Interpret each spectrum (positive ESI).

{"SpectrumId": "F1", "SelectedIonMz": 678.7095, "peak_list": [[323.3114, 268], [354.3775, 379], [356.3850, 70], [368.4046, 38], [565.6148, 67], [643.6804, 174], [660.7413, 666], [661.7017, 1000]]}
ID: Ion formula C45H92NO2+; adduct and structure open. This scan alone may not settle the call. Much of the strong signal is not assigned to this ion. Retention time: 4199 s.

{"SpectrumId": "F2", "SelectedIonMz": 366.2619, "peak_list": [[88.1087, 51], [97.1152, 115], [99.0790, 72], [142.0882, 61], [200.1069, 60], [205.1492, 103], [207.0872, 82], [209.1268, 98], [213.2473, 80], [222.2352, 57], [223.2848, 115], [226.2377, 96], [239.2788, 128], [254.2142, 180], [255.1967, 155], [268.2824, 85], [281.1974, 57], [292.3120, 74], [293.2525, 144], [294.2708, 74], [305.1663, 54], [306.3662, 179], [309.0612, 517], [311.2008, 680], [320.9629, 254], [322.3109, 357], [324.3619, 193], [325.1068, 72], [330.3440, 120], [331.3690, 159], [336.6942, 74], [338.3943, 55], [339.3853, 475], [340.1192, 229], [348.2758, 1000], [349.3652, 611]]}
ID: Tentative composition C21H36NO4+. Retention time: 4201 s.

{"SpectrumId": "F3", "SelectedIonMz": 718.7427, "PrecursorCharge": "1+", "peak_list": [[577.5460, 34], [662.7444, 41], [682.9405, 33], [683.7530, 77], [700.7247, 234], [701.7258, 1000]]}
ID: Tentative composition C48H96NO2+. This scan alone may not settle the call. Retention time: 4202 s.

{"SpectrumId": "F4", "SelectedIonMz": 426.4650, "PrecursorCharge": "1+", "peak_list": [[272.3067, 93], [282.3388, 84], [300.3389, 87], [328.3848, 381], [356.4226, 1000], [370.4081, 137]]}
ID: Ion formula C28H60NO+; adduct and structure open. This scan alone may not settle the call. Retention time: 4204 s.

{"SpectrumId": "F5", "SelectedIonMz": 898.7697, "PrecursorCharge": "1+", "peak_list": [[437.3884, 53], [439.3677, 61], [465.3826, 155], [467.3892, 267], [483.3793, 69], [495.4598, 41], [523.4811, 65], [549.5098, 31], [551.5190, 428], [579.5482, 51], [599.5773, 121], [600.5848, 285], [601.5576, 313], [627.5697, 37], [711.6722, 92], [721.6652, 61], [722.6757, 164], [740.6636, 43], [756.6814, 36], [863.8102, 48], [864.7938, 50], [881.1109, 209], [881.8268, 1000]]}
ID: Tentative composition C57H102NO6+. What was isolated is the M+2 isotope of that ion. Retention time: 4204 s.

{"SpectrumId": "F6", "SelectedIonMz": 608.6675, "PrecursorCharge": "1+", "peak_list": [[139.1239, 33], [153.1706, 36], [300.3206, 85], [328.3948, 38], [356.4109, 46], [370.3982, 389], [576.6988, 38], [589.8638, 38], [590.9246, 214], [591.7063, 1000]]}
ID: Tentative composition C41H86NO+. This scan alone may not settle the call. Retention time: 4210 s.

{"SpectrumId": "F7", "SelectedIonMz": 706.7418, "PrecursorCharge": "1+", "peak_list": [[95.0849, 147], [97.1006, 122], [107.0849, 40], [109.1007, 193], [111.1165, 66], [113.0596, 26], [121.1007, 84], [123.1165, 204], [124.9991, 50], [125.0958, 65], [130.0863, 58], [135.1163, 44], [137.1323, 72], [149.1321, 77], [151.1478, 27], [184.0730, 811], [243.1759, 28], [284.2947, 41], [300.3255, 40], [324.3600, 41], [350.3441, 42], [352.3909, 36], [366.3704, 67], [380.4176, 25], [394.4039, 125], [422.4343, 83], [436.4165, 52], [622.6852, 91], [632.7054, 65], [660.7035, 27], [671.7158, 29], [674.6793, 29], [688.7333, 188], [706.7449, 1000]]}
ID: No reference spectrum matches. Formula: undetermined. Precursor loses H2O to 688.7333. Low-mass fragments fit 149.1321 C11H17+, 137.1323 C10H17+, 135.1163 C10H15+, 130.0863 C6H12NO2+, 125.0958 C8H13O+, 123.1165 C9H15+, 121.1007 C9H13+, 111.1165 C8H15+, 109.1007 C8H13+, 97.1006 C7H13+, 95.0849 C7H11+. Retention time: 4211 s.

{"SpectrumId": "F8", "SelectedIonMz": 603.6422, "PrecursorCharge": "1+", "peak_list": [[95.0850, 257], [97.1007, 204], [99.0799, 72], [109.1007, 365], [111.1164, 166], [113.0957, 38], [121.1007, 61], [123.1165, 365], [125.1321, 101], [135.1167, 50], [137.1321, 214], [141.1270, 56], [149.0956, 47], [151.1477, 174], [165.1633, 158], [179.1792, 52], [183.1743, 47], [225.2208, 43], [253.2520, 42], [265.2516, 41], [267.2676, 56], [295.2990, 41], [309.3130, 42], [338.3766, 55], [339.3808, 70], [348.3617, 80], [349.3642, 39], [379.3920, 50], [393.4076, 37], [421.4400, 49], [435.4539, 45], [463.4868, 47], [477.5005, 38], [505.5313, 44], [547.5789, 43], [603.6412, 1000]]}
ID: Tentative composition C42H83O+. (p = 0.74). Retention time: 4216 s.
Annotated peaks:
- 95.0850 C7H11+
- 97.1007 C7H13+
- 99.0799 C6H11O+
- 109.1007 C8H13+
- 111.1164 C8H15+
- 113.0957 C7H13O+
- 121.1007 C9H13+
- 123.1165 C9H15+
- 125.1321 C9H17+
- 135.1167 C10H15+
- 137.1321 C10H17+
- 141.1270 C9H17O+
- 151.1477 C11H19+
- 165.1633 C12H21+
- 179.1792 C13H23+
- 183.1743 C12H23O+
- 225.2208 C15H29O+
- 253.2520 C17H33O+
- 265.2516 C18H33O+
- 267.2676 C18H35O+
- 295.2990 C20H39O+
- 309.3130 C21H41O+
- 379.3920 C26H51O+
- 393.4076 C27H53O+
- 421.4400 C29H57O+
- 435.4539 C30H59O+
- 463.4868 C32H63O+
- 477.5005 C33H65O+
- 505.5313 C35H69O+ (C7H14 lost)
- 547.5789 C38H75O+ (C4H8 lost)
- 603.6412 precursor

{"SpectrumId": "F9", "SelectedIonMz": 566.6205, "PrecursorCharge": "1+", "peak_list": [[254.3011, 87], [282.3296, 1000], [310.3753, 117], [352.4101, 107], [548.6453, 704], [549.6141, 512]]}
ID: Ion formula C38H80NO+; adduct and structure open. This scan alone may not settle the call. Retention time: 4220 s.

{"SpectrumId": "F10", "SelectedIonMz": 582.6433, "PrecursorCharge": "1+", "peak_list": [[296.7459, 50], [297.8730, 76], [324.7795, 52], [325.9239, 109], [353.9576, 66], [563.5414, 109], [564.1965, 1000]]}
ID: Likely inorganic or metal-containing ion. (p = 0.65). Retention time: 4220 s.

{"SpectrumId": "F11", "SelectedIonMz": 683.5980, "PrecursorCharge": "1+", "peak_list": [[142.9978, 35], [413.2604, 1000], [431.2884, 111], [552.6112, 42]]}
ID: Tentative composition C42H83O4S+. This scan alone may not settle the call. Much of the strong signal is not assigned to this ion. Retention time: 4221 s.

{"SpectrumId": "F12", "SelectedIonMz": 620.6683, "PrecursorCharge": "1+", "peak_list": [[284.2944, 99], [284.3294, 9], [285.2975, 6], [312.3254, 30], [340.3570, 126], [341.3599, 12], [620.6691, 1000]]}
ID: Tentative composition C42H86NO+. (p = 0.67). Retention time: 4221 s.
Possible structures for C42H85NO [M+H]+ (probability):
- N-icosyldocosanamide, CCCCCCCCCCCCCCCCCCCCCC(=O)NCCCCCCCCCCCCCCCCCCCC: 0.30
- N-docosylicosanamide, CCCCCCCCCCCCCCCCCCCCCCNC(=O)CCCCCCCCCCCCCCCCCCC: 0.12
- N-tetracosyloctadecanamide, CCCCCCCCCCCCCCCCCCCCCCCCNC(=O)CCCCCCCCCCCCCCCCC: 0.06
- none of these: 0.52
Annotated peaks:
- 284.2944 C18H38NO+
- 284.3294 C19H42N+
- 312.3254 C20H42NO+
- 340.3570 C22H46NO+
- 620.6691 precursor

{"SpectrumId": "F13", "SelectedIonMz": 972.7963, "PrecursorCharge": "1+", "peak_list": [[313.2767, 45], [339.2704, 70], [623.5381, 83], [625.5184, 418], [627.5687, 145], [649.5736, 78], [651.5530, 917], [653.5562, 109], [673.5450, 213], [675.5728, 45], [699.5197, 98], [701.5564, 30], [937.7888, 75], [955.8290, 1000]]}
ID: Ion formula C63H106NO6+; adduct and structure open. Likely class: Glycerolipids. (p = 0.94). Retention time: 4228 s.
Annotated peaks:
- 623.5381 C42H71O3+
- 625.5184 C41H69O4+
- 627.5687 C42H75O3+
- 649.5736 C41H77O5+
- 651.5530 C40H75O6+

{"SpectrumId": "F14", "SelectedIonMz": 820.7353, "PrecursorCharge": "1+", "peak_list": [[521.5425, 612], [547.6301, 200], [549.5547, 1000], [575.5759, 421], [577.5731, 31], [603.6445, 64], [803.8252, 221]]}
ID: Ion formula C51H98NO6+; adduct and structure open. This scan alone may not settle the call. Retention time: 4230 s.

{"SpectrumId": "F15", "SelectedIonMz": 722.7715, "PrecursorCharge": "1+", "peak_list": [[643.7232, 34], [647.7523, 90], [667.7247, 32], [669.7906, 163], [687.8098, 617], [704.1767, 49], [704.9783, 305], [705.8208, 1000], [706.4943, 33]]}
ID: Tentative composition C48H100NO2+. This scan alone may not settle the call. Much of the strong signal is not assigned to this ion. Retention time: 4233 s.

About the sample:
Sample origin: Homo sapiens
MS platform: LTQ Orbitrap Velos
Preparation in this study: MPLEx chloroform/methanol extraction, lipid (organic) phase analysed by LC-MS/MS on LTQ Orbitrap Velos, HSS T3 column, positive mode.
Study design: Primary human microvascular endothelial cells were infected with icMERS-CoV or mock-treated, and lipids were profiled over a 0 to 48 h time course. The design compares infected cells with time-matched mock controls to capture the host lipidome response.
Run details: time: 24 h; method: lipidomics, positive mode, HSS T3 column, LTQ Orbitrap Velos; extract: MPLEx chloroform phase (lipids); material: primary human microvascular endothelial cells; treatment: icMERS-CoV infection
Data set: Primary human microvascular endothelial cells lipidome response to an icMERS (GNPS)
